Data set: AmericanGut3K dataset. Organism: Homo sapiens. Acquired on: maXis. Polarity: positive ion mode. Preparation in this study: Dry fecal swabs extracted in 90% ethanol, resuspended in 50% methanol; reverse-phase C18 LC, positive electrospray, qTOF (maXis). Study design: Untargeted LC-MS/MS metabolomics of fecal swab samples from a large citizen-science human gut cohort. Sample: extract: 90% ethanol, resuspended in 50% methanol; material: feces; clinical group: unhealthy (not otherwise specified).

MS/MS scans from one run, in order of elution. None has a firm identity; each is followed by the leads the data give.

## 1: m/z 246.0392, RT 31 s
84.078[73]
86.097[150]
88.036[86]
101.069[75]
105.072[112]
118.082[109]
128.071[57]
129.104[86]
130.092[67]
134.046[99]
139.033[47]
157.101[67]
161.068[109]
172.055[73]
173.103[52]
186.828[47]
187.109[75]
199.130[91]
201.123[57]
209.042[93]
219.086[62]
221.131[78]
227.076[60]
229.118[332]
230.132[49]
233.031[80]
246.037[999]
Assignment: Fragments with one fitting formula: 134.046 C5H4N5+. No formula scored well. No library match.

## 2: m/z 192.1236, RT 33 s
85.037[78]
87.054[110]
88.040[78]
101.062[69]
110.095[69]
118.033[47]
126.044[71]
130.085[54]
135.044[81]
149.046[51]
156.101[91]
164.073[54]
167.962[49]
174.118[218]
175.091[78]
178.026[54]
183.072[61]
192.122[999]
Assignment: Losses from the precursor: 2 H2O to 156.101. No formula scored well. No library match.

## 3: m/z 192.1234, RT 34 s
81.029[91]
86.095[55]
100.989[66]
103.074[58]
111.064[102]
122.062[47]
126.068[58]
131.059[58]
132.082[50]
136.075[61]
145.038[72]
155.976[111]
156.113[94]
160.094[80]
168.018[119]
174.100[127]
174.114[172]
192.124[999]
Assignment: Best ion formula, uncertain: C8H18NO4+. This ion alone may not settle the call.

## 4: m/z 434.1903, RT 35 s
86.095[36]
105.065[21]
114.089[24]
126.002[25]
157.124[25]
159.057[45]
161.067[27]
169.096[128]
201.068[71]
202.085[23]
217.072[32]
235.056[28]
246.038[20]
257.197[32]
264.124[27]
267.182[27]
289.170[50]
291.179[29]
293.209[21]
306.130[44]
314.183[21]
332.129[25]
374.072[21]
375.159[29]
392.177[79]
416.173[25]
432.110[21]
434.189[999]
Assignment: Best ion formula, uncertain: C25H28N3O2S+. A better scan would help confirm this.

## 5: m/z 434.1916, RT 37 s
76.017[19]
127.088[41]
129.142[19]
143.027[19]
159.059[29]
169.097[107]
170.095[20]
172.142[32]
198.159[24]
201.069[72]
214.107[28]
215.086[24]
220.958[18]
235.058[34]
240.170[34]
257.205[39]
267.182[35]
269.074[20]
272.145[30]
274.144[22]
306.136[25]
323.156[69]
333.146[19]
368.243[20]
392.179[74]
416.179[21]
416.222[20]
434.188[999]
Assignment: Best ion formula, uncertain: C25H28N3O2S+. A better scan would help confirm this.

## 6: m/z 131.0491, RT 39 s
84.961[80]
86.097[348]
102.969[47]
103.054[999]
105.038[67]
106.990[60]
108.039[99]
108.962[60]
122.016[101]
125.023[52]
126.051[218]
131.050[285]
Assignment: Losses from the precursor: CO to 103.054. Fragments with one fitting formula: 103.054 C8H7+. No formula scored well. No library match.

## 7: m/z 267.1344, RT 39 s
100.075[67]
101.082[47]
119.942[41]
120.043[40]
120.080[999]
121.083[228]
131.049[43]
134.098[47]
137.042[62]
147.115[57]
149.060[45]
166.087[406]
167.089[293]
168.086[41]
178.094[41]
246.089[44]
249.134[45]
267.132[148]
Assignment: Best ion formula, uncertain: C13H19N2O4+. Class: Carboxylic acids and derivatives.
Annotated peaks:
100.075 C5H10NO+
120.080 C8H10N+
131.049 C9H7O+
149.060 C9H9O2+
166.087 C9H12NO2+
267.132 C13H19N2O4+ precursor

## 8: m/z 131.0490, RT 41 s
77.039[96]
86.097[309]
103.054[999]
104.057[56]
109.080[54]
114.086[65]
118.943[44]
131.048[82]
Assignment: Losses from the precursor: CO to 103.054. Fragments with one fitting formula: 103.054 C8H7+, 77.039 C6H5+. No formula scored well. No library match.

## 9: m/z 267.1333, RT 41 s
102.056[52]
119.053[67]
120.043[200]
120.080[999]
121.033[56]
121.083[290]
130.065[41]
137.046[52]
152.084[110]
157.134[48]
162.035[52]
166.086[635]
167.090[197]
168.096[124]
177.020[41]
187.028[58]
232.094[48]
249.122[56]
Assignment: Best ion formula, uncertain: C13H19N2O4+. A better scan would help confirm this.

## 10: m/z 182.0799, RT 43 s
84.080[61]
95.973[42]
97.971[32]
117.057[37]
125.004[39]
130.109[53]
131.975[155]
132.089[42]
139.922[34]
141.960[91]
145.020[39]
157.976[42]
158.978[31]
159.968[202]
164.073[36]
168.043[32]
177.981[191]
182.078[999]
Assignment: Likely inorganic or metal-containing ion. A better scan would help confirm this.

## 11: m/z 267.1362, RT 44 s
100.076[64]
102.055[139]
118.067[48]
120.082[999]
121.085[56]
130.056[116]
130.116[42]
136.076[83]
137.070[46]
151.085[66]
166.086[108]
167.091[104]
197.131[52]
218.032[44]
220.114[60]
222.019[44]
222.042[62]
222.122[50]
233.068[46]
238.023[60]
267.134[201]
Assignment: Fragments with one fitting formula: 136.076 C8H10NO+, 102.055 C4H8NO2+, 100.076 C5H10NO+. No formula scored well. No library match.

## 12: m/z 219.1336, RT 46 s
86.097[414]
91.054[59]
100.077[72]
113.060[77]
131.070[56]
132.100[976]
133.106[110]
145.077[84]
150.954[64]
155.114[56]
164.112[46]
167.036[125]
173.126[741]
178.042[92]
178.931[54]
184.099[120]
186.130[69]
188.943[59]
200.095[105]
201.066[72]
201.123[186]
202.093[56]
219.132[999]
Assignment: Losses from the precursor: H2O to 201.123. Fragments with one fitting formula: 131.070 C6H11O3+, 86.097 C5H12N+. Possible markers: 86.097 (leucine or isoleucine immonium). No formula scored well. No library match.

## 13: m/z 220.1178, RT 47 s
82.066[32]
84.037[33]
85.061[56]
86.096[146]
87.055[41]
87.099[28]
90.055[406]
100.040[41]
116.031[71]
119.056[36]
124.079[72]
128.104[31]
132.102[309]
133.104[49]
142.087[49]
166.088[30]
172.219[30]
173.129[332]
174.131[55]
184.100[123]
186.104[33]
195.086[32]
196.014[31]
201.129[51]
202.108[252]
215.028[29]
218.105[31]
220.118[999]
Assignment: Tentatively pantothenic acid, CC(C)(CO)C(O)C(=O)NCCC(=O)O (C9H17NO5, [M+H]+). A better scan would help confirm this.
Possible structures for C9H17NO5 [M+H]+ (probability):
pantothenic acid, CC(C)(CO)C(O)C(=O)NCCC(=O)O, p=0.54
3-[(2,4-dihydroxy-4-methylpentanoyl)amino]propanoic acid, CC(C)(O)CC(O)C(=O)NCCC(=O)O, p=0.03
none of these, p=0.43
Annotated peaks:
82.066 C5H8N+
86.096 C5H12N+
90.055 C3H8NO2+
100.040 C4H6NO2+
132.102 C6H14NO2+
142.087 C7H12NO2+
202.108 C9H16NO4+
220.118 C9H18NO5+ precursor

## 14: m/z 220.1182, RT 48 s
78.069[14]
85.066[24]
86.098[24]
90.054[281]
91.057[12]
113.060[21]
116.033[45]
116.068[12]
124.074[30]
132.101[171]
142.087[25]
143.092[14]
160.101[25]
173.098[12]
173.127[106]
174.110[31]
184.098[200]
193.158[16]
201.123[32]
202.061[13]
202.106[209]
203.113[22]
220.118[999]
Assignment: [M+H]+ of C9H17NO5, probably pantothenic acid, CC(C)(CO)C(O)C(=O)NCCC(=O)O. A better scan would help confirm this.
Possible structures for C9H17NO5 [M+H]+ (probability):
pantothenic acid, CC(C)(CO)C(O)C(=O)NCCC(=O)O, p=0.71
3-[(3,5-dihydroxy-3-methylpentanoyl)amino]propanoic acid, CC(O)(CCO)CC(=O)NCCC(=O)O, p=0.03
none of these, p=0.26
Annotated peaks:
90.054 C3H8NO2+
113.060 C6H9O2+
132.101 C6H14NO2+
202.106 C9H16NO4+
220.118 C9H18NO5+ precursor

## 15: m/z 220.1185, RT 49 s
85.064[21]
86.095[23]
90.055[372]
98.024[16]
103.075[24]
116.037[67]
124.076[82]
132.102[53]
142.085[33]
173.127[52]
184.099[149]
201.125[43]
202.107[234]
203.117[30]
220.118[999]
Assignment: Tentatively pantothenic acid, CC(C)(CO)C(O)C(=O)NCCC(=O)O (C9H17NO5, [M+H]+). A better scan would help confirm this.
Possible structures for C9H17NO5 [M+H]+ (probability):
pantothenic acid, CC(C)(CO)C(O)C(=O)NCCC(=O)O, p=0.53
none of these, p=0.47
Annotated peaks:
85.064 C5H9O+
90.055 C3H8NO2+
98.024 C4H4NO2+
103.075 C5H11O2+
124.076 C7H10NO+
132.102 C6H14NO2+
142.085 C7H12NO2+
202.107 C9H16NO4+
220.118 C9H18NO5+ precursor

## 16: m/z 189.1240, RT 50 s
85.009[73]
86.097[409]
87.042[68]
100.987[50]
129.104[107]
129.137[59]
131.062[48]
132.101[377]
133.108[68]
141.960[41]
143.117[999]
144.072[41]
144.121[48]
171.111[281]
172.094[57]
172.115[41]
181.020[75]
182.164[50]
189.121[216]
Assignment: Likely formula C8H16N2O3 ([M+H]+, ion C8H17N2O3+). Class: Carboxylic acids and derivatives. A better scan would help confirm this.
Possible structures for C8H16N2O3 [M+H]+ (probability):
Gly-Ile, CCC(C)C(NC(=O)CN)C(=O)O, p=0.15
none of these, p=0.85
Annotated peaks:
86.097 C5H12N+
132.101 C6H14NO2+
143.117 C7H15N2O+

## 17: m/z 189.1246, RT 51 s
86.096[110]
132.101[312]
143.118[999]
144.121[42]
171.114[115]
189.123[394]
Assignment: Losses from the precursor: H2O to 171.114, CH2O2 to 143.118. Fragments with one fitting formula: 143.118 C7H15N2O+. No formula scored well. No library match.

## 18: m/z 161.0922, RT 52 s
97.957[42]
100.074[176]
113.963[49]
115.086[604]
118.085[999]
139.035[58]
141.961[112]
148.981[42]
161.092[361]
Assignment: [M+H]+ of C6H12N2O3, probably N-carbamoyl-valine, CC(C)C(NC(N)=O)C(=O)O. Class: Carboxylic acids and derivatives.
Possible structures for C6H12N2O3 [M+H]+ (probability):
N-carbamoyl-valine, CC(C)C(NC(N)=O)C(=O)O, p=0.78
none of these, p=0.22
Annotated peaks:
115.086 C5H11N2O+
118.085 C5H12NO2+
161.092 C6H13N2O3+ precursor

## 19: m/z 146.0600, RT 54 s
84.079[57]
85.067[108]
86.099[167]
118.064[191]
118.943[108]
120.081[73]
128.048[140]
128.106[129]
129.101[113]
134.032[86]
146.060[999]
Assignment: Best ion formula, uncertain: C9H8NO+.
